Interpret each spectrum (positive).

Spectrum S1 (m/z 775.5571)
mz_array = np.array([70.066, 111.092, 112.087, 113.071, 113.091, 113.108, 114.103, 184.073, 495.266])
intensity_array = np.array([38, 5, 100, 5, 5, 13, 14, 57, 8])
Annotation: Fragments with one fitting formula: 114.103 C5H12N3+, 113.108 C6H13N2+, 112.087 C5H10N3+, 111.092 C6H11N2+, 70.066 C4H8N+. Possible markers: 70.066 (proline immonium). Elutes at 708 s.

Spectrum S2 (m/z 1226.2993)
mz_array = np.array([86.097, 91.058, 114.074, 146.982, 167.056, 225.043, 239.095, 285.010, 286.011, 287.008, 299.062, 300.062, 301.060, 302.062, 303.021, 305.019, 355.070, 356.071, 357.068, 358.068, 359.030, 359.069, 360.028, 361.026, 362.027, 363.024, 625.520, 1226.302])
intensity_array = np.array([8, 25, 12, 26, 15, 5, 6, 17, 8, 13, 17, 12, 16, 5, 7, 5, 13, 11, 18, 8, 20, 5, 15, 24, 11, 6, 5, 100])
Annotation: Fragments with one fitting formula: 86.097 C5H12N+. Possible markers: 86.097 (leucine or isoleucine immonium). Elutes at 713 s.

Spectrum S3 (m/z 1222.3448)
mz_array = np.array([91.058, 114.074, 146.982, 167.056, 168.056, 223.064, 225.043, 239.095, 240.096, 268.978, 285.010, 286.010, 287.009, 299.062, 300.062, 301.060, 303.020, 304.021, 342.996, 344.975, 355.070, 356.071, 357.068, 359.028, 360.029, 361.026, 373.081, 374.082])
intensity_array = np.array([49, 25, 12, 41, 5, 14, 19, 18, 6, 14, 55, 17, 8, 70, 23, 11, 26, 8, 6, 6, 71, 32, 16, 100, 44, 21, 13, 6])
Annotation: Reads as siloxane background ion. Elutes at 724 s.

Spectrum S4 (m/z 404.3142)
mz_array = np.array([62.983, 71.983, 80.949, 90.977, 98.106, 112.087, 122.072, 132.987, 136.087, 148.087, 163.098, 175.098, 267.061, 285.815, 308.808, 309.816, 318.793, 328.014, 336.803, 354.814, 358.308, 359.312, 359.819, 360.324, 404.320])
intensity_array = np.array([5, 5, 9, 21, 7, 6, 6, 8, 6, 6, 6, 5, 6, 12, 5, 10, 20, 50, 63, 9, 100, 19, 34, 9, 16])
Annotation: Fragments with one fitting formula: 148.087 C8H10N3+, 136.087 C7H10N3+, 122.072 C6H8N3+, 112.087 C5H10N3+. Elutes at 735 s.

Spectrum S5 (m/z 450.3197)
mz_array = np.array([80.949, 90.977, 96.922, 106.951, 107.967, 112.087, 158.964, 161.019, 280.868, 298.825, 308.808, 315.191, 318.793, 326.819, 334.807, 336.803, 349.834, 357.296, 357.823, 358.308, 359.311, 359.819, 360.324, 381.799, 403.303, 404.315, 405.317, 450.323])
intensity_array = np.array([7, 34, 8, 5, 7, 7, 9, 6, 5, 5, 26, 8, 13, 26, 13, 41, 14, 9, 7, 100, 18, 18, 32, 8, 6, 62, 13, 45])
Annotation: Neutral losses: CH2O2 to 404.315. Fragments with one fitting formula: 112.087 C5H10N3+. Elutes at 742 s.

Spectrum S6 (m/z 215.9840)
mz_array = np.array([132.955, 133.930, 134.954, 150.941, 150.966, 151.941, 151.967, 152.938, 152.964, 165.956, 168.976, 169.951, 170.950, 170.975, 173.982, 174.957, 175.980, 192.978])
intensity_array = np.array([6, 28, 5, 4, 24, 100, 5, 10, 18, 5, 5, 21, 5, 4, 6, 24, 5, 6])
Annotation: Reads as inorganic or metal-containing ion. Elutes at 765 s.

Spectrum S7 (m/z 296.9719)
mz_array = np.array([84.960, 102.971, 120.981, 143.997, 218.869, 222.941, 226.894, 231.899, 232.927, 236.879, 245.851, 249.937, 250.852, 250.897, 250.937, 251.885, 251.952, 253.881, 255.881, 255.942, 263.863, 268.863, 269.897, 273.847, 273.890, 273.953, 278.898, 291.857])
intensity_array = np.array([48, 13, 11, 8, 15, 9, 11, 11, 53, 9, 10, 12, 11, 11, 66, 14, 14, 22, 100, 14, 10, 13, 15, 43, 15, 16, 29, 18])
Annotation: Reads as inorganic or metal-containing ion. Elutes at 765 s.

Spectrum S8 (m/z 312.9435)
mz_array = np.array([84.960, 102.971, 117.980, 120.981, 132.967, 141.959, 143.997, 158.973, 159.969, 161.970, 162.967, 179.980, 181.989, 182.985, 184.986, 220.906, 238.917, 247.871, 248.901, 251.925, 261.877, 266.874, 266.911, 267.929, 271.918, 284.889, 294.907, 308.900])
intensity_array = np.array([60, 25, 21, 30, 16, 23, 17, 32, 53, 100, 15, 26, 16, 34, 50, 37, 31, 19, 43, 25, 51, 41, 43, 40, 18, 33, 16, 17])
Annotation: Reads as inorganic or metal-containing ion. Elutes at 766 s.

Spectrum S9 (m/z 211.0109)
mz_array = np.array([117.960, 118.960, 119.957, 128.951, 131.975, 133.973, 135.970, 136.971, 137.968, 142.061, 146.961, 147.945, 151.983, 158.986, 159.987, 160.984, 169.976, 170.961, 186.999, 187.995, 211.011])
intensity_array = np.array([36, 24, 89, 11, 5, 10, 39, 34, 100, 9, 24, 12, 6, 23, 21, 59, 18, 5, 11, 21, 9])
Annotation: Reads as inorganic or metal-containing ion. Elutes at 766 s.

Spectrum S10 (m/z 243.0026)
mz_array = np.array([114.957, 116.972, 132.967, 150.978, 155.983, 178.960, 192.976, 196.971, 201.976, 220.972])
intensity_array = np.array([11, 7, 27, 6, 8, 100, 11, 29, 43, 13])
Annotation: Reads as inorganic or metal-containing ion. Elutes at 766 s.

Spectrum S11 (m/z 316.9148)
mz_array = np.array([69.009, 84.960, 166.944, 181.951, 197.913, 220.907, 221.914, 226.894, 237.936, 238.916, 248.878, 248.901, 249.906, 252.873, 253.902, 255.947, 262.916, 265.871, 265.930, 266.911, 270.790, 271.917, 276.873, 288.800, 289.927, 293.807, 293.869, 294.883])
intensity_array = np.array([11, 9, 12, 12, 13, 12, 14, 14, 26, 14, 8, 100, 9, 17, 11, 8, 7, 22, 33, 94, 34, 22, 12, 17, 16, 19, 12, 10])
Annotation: Reads as inorganic or metal-containing ion. Elutes at 784 s.

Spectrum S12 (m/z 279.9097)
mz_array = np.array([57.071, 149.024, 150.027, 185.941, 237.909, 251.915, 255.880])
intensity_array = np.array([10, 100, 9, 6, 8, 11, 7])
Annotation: Reads as inorganic or metal-containing ion. Elutes at 784 s.

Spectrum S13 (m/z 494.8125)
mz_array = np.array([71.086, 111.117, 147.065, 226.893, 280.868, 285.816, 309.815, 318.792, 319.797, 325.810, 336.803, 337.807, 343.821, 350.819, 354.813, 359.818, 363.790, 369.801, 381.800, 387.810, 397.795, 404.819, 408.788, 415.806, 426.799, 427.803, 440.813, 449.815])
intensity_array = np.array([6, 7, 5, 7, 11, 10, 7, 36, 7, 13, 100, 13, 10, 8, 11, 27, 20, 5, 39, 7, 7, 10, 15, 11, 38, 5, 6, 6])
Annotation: Reads as inorganic or metal-containing ion. Elutes at 789 s.

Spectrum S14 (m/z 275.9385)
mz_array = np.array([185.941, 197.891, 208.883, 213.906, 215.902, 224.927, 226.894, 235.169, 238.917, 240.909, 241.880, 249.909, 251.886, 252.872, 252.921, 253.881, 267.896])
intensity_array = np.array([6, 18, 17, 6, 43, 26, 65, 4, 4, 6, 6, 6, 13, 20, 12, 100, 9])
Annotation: Reads as inorganic or metal-containing ion. Elutes at 802 s.

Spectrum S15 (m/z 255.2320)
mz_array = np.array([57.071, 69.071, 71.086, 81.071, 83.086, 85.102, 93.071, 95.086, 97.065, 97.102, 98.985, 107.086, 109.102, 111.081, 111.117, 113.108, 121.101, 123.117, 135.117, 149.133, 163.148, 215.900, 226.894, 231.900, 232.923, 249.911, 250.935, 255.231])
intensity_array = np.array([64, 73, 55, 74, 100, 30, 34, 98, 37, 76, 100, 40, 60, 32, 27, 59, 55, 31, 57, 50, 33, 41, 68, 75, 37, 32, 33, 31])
ann = ["C4H9+", "C5H9+", "C5H11+", "C6H9+", "C6H11+", "C6H13+", "C7H9+", "C7H11+", "C6H9O+", "C7H13+", "", "C8H11+", "C8H13+", "C7H11O+", "C8H15+", "", "C9H13+", "C9H15+", "C10H15+", "", "", "", "", "", "", "", "", "precursor"]
Annotation: The ion is C16H31O2+. Likely class: Fatty Acyls. Elutes at 808 s.

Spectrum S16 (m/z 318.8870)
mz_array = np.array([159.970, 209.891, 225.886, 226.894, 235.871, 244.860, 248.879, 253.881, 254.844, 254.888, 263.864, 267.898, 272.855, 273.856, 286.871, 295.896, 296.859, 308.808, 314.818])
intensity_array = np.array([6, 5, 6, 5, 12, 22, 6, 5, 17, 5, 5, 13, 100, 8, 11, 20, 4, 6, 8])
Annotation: Reads as inorganic or metal-containing ion. Elutes at 809 s.

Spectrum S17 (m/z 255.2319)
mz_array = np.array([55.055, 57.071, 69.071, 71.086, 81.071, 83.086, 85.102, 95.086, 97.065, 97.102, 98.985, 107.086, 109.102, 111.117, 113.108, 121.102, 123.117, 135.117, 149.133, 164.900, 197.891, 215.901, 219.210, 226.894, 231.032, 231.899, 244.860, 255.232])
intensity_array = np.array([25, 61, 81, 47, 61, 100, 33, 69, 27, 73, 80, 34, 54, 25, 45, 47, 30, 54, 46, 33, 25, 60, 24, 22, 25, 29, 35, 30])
ann = ["C4H7+", "C4H9+", "C5H9+", "C5H11+", "C6H9+", "C6H11+", "C6H13+", "C7H11+", "C6H9O+", "C7H13+", "", "C8H11+", "C8H13+", "C8H15+", "", "C9H13+", "C9H15+", "C10H15+", "", "", "", "", "", "", "", "", "", "precursor"]
Annotation: Probably FA 16:1, C16H30O2, as [M+H]+. Elutes at 842 s.

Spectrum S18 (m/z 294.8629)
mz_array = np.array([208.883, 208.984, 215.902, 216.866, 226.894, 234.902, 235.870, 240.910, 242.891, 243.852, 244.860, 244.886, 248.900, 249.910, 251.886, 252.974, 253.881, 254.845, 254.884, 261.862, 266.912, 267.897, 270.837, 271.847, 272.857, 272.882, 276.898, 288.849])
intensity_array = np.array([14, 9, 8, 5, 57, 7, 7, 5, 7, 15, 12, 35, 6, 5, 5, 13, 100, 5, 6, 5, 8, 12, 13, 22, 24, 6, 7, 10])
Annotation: Reads as inorganic or metal-containing ion. Elutes at 862 s.

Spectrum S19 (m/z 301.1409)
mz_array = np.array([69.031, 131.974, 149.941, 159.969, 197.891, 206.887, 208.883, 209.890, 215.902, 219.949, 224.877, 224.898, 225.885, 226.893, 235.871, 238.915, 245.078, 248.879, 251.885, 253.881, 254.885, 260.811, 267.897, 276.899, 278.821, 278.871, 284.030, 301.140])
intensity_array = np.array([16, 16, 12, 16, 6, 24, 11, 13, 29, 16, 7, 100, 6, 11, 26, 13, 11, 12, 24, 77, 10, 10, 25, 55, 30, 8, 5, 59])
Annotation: Neutral losses: C4H8 to 245.078. Elutes at 863 s.

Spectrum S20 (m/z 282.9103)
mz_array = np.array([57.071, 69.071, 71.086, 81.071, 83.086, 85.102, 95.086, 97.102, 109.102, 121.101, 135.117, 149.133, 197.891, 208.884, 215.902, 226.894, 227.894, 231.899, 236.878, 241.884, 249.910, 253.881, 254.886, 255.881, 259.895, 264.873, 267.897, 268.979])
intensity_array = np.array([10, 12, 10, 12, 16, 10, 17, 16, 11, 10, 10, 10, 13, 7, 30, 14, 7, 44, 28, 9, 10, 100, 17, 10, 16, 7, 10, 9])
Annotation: Reads as inorganic or metal-containing ion. Elutes at 872 s.

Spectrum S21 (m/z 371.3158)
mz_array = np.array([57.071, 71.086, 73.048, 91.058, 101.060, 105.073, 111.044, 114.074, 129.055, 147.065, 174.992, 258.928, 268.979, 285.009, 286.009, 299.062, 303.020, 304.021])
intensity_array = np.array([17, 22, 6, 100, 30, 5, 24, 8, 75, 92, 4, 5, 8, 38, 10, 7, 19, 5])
ann = ["C4H9+", "C5H11+", "", "", "C5H9O2+", "", "C6H7O2+", "", "C6H9O3+", "C6H11O4+", "", "", "", "", "", "", "", ""]
Annotation: The ion is C22H43O4+. Likely class: Fatty Acyls. Elutes at 900 s.

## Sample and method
Source: Mus musculus
Acquired on: Q Exactive Plus
Study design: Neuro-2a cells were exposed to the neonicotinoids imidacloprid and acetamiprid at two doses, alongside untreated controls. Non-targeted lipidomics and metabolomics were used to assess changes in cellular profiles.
Material: cells
Strain: Neuro-2a
Treatment: imidacloprid
Title: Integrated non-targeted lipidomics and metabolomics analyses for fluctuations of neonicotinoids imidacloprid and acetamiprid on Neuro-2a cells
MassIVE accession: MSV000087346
